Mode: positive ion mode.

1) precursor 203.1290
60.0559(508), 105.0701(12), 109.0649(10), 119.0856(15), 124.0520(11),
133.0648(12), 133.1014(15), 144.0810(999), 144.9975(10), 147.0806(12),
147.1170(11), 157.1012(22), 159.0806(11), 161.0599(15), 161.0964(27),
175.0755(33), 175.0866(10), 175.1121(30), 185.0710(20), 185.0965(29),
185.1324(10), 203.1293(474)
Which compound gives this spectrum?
Tentative composition C11H15N4+. Eluted at 10.9 min.
Possible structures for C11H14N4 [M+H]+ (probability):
  2-[2-(1H-indol-3-yl)ethyl]guanidine, NC(N)=NCCc1c[nH]c2ccccc12: 5%
  CC1CC(=NN=C(N)N)c2ccccc21: 5%
  something else: 90%

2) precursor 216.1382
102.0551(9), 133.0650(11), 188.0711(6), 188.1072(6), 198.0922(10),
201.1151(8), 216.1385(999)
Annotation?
Mass differences fit C2H4 to 188.1072. Main product ions: 188.1072 C12H14NO+, 133.0650 C9H9O+. The ion is C14H18NO+. Eluted at 10.9 min.

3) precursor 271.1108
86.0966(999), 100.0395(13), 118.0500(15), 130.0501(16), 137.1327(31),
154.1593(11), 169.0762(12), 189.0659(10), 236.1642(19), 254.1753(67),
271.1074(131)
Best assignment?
Small ions: 86.0966 C5H12N+. Formula candidates: C12H19N2O3S+, score 0.68. The first would be C12H18N2O3S as [M+H]+. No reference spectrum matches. Eluted at 10.9 min.

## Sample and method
MS platform: Q Exactive HF
Study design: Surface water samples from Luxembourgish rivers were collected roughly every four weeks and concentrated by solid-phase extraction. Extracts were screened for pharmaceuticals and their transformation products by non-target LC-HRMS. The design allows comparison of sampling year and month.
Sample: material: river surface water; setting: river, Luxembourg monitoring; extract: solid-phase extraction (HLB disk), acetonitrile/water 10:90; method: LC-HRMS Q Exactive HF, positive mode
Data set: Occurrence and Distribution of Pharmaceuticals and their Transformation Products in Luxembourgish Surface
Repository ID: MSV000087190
